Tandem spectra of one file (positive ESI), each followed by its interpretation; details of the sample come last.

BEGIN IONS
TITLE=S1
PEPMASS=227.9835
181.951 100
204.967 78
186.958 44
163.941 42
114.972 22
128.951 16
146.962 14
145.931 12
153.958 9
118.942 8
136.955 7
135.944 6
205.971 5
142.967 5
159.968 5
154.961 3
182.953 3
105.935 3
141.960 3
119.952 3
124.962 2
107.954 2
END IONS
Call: Likely inorganic or metal-containing ion. Observed at 10.4 min.

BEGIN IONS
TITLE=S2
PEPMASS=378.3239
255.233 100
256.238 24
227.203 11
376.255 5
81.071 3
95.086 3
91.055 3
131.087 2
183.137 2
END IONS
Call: Ion C20H44NO5+, likely [M+NH4]+ of C20H40O5; structure open. Much of the strong signal is not assigned to this ion. Observed at 5.5 min.

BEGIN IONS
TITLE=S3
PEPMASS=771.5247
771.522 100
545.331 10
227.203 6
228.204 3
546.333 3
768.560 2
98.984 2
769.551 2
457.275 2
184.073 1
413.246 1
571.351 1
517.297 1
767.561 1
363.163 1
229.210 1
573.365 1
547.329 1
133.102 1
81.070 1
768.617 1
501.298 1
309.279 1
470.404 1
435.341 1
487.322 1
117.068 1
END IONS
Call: Small ions: 133.102 C10H13+, 81.070 C6H9+. Observed at 7.5 min.

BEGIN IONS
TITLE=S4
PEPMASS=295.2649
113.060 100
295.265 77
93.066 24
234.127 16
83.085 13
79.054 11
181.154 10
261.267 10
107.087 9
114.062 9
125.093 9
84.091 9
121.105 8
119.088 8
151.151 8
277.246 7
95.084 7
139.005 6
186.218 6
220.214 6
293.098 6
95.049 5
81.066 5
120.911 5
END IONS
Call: Best ion formula, uncertain: C19H35O2+. This scan alone may not settle the call. Observed at 5.4 min.

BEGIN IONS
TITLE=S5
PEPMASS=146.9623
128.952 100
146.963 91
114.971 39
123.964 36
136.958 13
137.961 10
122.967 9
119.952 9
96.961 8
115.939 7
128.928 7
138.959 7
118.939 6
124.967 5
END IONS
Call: Likely inorganic or metal-containing ion. Observed at 10.4 min.

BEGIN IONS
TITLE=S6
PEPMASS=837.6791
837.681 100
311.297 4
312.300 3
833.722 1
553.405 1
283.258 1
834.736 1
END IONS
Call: Fragment formulas: 553.405 C30H58NaO7+, 311.297 C20H39O2+. Best ion formula, uncertain: C48H94NaO9+. Observed at 9.9 min.

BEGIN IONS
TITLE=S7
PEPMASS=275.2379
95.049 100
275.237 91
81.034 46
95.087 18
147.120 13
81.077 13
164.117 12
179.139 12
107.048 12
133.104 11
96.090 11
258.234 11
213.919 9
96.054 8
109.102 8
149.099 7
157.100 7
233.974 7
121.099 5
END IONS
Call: Fragment formulas: 109.102 C8H13+, 95.087 C7H11+, 95.049 C6H7O+, 81.034 C5H5O+. Best ion formula, uncertain: C19H31O+. Observed at 5.5 min.

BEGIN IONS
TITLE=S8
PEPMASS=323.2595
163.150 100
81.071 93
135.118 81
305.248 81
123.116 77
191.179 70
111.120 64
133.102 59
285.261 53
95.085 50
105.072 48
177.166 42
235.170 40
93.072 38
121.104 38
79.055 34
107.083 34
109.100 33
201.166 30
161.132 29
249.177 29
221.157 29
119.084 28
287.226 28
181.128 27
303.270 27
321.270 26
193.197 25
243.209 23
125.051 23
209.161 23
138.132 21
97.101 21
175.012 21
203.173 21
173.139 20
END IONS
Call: Mass differences fit H2O to 305.248. Ion C20H35O3+, likely [M+H]+ of C20H34O3; structure open. Observed at 4.9 min.

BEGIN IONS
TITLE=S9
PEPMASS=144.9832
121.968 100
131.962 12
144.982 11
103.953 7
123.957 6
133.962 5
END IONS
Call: Best ion formula, uncertain: C5H2N2NaS+. This spectrum alone may not be enough to confirm it. Much of the strong signal is not assigned to this ion. Observed at 7.7 min.

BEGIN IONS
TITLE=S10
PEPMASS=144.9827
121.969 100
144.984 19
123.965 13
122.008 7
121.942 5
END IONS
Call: Likely inorganic or metal-containing ion. This scan alone may not settle the call. Observed at 9.4 min.

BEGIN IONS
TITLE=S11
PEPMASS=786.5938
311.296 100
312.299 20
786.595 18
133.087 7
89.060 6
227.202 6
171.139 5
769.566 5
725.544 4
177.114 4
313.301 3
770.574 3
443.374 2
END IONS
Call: Main product ions: 769.566 C40H81O13+, 311.296 C20H39O2+, 227.202 C14H27O2+, 171.139 C10H19O2+, 133.087 C6H13O3+, 89.060 C4H9O2+. Tentatively CCCCCCCCCCCCCCCCCC(=O)OCCOCCOCCOCCOCCOCCOCCOCCOCCOCCOCCO or a related isomer (C40H80O13, [M+NH4]+). Observed at 6.4 min.
Candidates for C40H80O13 [M+NH4]+, with the chance of each: CCCCCCCCCCCCCCCCCC(=O)OCCOCCOCCOCCOCCOCCOCCOCCOCCOCCOCCO 66%; something else 34%

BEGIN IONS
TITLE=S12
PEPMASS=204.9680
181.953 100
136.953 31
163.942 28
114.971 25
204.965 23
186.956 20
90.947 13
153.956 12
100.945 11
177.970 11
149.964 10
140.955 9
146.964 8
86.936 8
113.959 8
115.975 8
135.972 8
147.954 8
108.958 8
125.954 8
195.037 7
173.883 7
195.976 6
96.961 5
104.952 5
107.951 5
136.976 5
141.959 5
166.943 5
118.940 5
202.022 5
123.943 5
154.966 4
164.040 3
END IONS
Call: Likely inorganic or metal-containing ion. This scan alone may not settle the call. Observed at 10.3 min.

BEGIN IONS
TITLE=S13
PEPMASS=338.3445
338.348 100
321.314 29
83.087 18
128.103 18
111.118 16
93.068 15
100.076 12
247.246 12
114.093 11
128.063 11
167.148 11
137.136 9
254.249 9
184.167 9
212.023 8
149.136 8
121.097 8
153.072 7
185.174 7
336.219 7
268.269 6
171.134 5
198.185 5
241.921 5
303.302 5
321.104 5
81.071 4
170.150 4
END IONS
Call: Small ions: 121.097 C4H13N2O2+, 114.093 C6H12NO+, 111.118 C8H15+. Observed at 10.0 min.

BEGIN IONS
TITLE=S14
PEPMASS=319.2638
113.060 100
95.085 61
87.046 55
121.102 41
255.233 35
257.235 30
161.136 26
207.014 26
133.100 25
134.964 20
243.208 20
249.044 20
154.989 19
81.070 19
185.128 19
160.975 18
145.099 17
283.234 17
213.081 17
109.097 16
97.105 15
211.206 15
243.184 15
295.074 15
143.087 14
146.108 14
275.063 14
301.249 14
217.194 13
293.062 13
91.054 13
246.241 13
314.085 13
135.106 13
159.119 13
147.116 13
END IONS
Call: Composition C21H35O2+; not identified further. Much of the strong signal is not assigned to this ion. Observed at 5.2 min.

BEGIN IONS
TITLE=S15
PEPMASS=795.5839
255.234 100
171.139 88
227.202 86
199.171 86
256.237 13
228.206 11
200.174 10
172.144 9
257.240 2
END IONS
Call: Fragments: 255.234 C16H31O2+, 171.139 C10H19O2+. Tentatively CCCCCCCCCCCC(=O)OCCOCCOCCOCCOCCOCCOCCOCCOCCOCCOC(=O)CCCCCCCCC or a related isomer (C42H82O13, [M+H]+). Observed at 6.8 min.
Candidates for C42H82O13 [M+H]+, with the chance of each: CCCCCCCCCCCC(=O)OCCOCCOCCOCCOCCOCCOCCOCCOCCOCCOC(=O)CCCCCCCCC 66%; something else 34%

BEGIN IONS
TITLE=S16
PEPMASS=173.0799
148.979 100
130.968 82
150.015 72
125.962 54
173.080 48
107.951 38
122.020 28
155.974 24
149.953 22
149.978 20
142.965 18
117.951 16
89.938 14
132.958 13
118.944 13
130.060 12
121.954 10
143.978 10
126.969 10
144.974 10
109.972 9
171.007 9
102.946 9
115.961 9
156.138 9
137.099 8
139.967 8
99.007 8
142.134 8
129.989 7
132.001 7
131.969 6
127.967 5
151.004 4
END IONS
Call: Best ion formula, uncertain: C8H13O4+. This spectrum alone may not be enough to confirm it. Much of the strong signal is not assigned to this ion. Observed at 10.6 min.

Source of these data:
Sample origin: Homo sapiens
Mass spectrometer: maXis
Study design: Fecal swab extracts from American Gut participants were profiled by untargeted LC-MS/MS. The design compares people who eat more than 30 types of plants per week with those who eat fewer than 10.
Sample metadata: material: feces (swab extract); extract: 90% ethanol-water
Study: AMG Veg 500 09222016
Tags: fecal, American Gut, plant eaters
Accession: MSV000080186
